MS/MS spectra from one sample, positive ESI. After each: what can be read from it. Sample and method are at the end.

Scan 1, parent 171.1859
- [72.0812,11] "C4H10N+"
- [86.0966,5] "C5H12N+"
- [88.9527,11]
- [100.1122,100] "C6H14N+"
- [101.1157,8]
- [113.1076,12] "C6H13N2+"
- [142.1469,47]
- [143.1499,4]
- [171.1858,12] "precursor"
Call: C10H23N2+; most likely C10H22N2 as [M+H]+. No structure assigned. Observed at 219 s.
Structure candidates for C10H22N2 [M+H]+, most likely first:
  17% N,N,N',N'-tetraethylethene-1,2-diamine, CCN(C=CN(CC)CC)CC
  83% something else

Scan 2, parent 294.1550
- [80.9481,4]
- [90.9768,22]
- [126.1281,5]
- [129.0184,7] "C5H5O4+"
- [133.0498,7] "C5H9O4+"
- [157.0497,100] "C7H9O4+"
- [158.0529,7]
- [158.9644,9]
- [171.1382,5] "C10H19O2+"
- [203.0918,16] "C9H15O5+"
Call: [M+NH4]+ of C12H20O7, probably Triethyl citrate, CCOC(=O)CC(O)(CC(=O)OCC)C(=O)OCC. Class: Carboxylic acids and derivatives. Observed at 219 s.
Structure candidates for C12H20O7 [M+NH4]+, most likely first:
  89% Triethyl citrate, CCOC(=O)CC(O)(CC(=O)OCC)C(=O)OCC
  11% something else

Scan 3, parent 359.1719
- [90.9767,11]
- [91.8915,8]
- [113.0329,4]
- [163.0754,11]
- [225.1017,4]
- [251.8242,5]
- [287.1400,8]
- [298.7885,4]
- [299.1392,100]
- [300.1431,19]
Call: Ranked ion formulas (unconfirmed): C18H23N4O4+ (score 0.10, explains 38%). Observed at 220 s.

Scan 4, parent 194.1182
- [58.0656,17] "C3H8N+"
- [89.0599,7]
- [121.1016,5] "C9H13+"
- [130.0173,11]
- [135.0444,51] "C8H7O2+"
- [135.1173,11] "C10H15+"
- [136.0479,5]
- [137.0966,7] "C9H13O+"
- [163.0392,7]
- [194.1181,100] "precursor"
Call: Tentative composition C11H16NO2+. Observed at 221 s.
Structure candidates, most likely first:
  34% (3-carboxyphenyl)methyl-trimethylazanium, C[N+](C)(C)Cc1cccc(C(=O)O)c1 as [M]+
  12% (4-carboxyphenyl)methyl-trimethylazanium, C[N+](C)(C)Cc1ccc(C(=O)O)cc1 as [M]+
  5% 1,3-Benzodioxolylbutanamine, CCC(N)Cc1ccc2c(c1)OCO2 as [M+H]+
  49% something else

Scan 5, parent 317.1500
- [227.1182,11] "C14H15N2O+"
- [239.1178,5] "C15H15N2O+"
- [257.1284,4] "C15H17N2O2+"
- [287.1396,7] "C16H19N2O3+"
- [288.1432,4]
- [299.1392,100] "C17H19N2O3+"
- [300.1429,17]
Call: Tentative composition C17H21N2O4+. Observed at 223 s.

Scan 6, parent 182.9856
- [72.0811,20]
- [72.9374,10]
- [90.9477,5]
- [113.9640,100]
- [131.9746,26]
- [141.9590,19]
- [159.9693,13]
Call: Likely inorganic or metal-containing ion. Observed at 223 s.

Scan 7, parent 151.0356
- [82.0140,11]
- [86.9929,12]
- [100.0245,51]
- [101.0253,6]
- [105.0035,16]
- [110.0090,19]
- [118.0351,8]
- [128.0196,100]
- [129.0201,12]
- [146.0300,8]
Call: Reads as magnesium adduct ion (MgC5H7N2O2+). Observed at 224 s.

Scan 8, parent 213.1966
- [61.0401,18]
- [73.0400,95] "C2H5N2O+"
- [83.0857,25] "C6H11+"
- [88.0759,29] "C4H10NO+"
- [95.0857,28] "C7H11+"
- [97.1013,30] "C7H13+"
- [100.1121,18] "C6H14N+"
- [161.1328,17]
- [195.1387,16]
- [213.1966,100] "precursor"
Call: C12H25N2O+; most likely C12H24N2O as [M+H]+. No structure assigned. Observed at 224 s.

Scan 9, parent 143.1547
- [72.0811,19] "C4H10N+"
- [79.0181,13]
- [84.9599,100]
- [85.0762,6] "C4H9N2+"
- [100.1122,61] "C6H14N+"
- [102.9705,15]
- [103.9558,7]
- [114.1154,84]
- [121.9665,23]
- [143.1546,12] "precursor"
Call: C8H19N2+; most likely C8H18N2 as [M+H]+. No structure assigned. Observed at 225 s.

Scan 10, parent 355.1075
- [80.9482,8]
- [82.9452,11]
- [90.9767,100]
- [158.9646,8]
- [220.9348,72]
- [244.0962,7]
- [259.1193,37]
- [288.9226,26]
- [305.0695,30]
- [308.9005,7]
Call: The ion is C14H19N4O5S+. A better scan would help confirm this. Much of the strong signal is not assigned to this ion. Observed at 226 s.

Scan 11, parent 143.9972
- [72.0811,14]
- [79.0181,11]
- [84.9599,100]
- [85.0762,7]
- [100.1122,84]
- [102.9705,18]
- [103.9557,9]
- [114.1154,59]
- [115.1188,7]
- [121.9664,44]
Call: Low-mass fragments fit 79.0181 C5H3O+. Observed at 227 s.

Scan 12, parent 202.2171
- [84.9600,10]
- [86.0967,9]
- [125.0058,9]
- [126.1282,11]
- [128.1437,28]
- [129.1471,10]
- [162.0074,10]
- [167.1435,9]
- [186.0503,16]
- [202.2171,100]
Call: Tentative composition C12H28NO+. Observed at 227 s.

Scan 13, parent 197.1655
- [58.0657,15] "C3H8N+"
- [62.9822,36]
- [81.0704,21] "C6H9+"
- [91.8909,17]
- [95.0858,21] "C7H11+"
- [137.1331,16] "C10H17+"
- [153.1390,33] "C9H17N2+"
- [154.1594,32] "C10H20N+"
- [168.1625,20]
- [197.1655,100] "precursor"
Call: Tentative composition C11H21N2O+. Observed at 228 s.
Structure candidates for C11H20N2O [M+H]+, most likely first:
  15% CC(C)=CCCC(C)=CCNC(N)=O (in silico)
  85% something else

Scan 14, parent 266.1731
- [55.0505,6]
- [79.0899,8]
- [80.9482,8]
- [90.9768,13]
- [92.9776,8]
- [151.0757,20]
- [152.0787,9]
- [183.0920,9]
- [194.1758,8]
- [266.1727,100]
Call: The ion is C13H25NNaO3+. Another ion of the same compound would help confirm this. Observed at 231 s.

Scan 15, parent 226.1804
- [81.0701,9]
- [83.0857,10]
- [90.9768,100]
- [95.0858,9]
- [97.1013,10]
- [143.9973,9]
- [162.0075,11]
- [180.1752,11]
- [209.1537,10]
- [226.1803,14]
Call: Tentative composition C13H24NO2+. Much of the strong signal is not assigned to this ion. Observed at 231 s.

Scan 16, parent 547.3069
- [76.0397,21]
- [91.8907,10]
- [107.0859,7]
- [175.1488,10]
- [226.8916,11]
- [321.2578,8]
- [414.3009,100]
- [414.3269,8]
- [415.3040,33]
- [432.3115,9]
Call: Tentative composition C26H47N2O8S+. A better scan would help confirm this. Observed at 235 s.

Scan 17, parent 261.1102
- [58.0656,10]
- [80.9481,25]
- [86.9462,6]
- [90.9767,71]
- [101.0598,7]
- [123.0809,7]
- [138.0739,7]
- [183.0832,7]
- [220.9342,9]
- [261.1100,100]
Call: Likely inorganic or metal-containing ion. Observed at 237 s.

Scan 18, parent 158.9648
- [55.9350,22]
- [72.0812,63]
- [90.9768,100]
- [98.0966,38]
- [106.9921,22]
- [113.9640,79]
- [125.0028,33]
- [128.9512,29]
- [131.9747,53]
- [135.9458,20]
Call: Likely inorganic or metal-containing ion. Observed at 237 s.

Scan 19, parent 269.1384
- [80.9481,7]
- [81.0701,5] "C6H9+"
- [95.0856,5] "C7H11+"
- [116.0979,4]
- [135.0036,7]
- [184.0998,16]
- [185.1083,7]
- [209.1177,100] "C12H17O3+"
- [210.1211,10]
- [251.1284,11] "C14H19O4+"
Call: C14H21O5+; most likely C14H20O5 as [M+H]+. No structure assigned. Observed at 238 s.
Structure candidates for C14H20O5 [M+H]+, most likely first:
  51% CCCCCc1oc(CCC(=O)O)c(C(=O)O)c1C
  49% something else

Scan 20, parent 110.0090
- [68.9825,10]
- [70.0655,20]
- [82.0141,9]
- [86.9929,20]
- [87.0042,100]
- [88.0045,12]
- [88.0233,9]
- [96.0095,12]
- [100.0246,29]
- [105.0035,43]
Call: Reads as magnesium adduct ion (MgC3H4NO2+). Observed at 239 s.

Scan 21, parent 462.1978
- [90.9769,6]
- [91.8895,6]
- [91.8921,15]
- [128.9535,9]
- [209.1177,100] "C12H17O3+"
- [210.1214,14]
- [251.1282,74] "C14H19O4+"
- [252.1320,12]
- [269.1390,9] "C14H21O5+"
- [416.7542,6]
Call: Tentative composition C20H32NO11+. A better scan would help confirm this. Observed at 239 s.

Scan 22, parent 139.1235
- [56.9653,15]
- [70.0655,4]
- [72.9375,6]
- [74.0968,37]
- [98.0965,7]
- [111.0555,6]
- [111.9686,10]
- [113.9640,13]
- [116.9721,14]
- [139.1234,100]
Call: Tentative composition C8H15N2+. The call may need more than this one scan. Observed at 243 s.

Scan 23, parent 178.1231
- [58.0657,27] "C3H8N+"
- [88.0216,10]
- [89.9550,6]
- [91.0543,18] "C7H7+"
- [119.0494,47] "C8H7O+"
- [120.0530,7]
- [131.9740,6]
- [141.1819,6]
- [155.9753,7]
- [178.1231,100] "precursor"
Call: The ion is C11H16NO+. A better scan would help confirm this. Observed at 243 s.
Structure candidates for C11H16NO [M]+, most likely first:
  17% (2-formylphenyl)methyl-trimethylazanium, C[N+](C)(C)Cc1ccccc1C=O
  8% [(E)-2-(4-hydroxyphenyl)ethenyl]-trimethylazanium, C[N+](C)(C)C=Cc1ccc(O)cc1
  4% (3-formylphenyl)methyl-trimethylazanium, C[N+](C)(C)Cc1cccc(C=O)c1
  4% trimethyl(phenacyl)azanium, C[N+](C)(C)CC(=O)c1ccccc1
  67% something else

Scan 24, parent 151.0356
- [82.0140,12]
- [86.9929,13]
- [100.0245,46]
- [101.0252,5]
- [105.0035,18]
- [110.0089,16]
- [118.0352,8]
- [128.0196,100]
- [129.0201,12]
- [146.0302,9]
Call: Reads as magnesium adduct ion (MgC5H7N2O2+). Observed at 244 s.

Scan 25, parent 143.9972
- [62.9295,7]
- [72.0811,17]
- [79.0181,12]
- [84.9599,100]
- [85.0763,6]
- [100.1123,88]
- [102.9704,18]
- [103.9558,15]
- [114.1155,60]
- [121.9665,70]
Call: Low-mass fragments fit 79.0181 C5H3O+. Observed at 248 s.

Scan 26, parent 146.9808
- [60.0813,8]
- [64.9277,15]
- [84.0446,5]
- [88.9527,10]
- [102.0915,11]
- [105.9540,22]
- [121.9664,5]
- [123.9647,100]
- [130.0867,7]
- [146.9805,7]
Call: Likely inorganic or metal-containing ion. Observed at 251 s.

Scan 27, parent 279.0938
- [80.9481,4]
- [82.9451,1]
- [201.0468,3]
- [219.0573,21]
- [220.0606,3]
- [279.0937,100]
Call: Tentative composition C18H16OP+. Observed at 252 s.

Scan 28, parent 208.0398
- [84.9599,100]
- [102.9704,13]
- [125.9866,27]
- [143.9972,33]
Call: Reads as calcium adduct ion (CaC7H10N3O2+). Observed at 253 s.

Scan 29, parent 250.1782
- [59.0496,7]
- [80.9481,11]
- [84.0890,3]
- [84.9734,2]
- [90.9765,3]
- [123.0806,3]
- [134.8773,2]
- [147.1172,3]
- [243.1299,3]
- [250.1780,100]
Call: The ion is C13H25NNaO2+. Another ion of the same compound would help confirm this. Observed at 253 s.

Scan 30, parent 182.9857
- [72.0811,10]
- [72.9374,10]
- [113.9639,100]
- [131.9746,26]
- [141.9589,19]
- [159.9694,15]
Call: Likely inorganic or metal-containing ion. Observed at 255 s.

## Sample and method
Organism: Homo sapiens
Instrument: Q Exactive
Run details: material: serum
Title: U19 T1000 Serum Untargeted Metabolomics
Tags: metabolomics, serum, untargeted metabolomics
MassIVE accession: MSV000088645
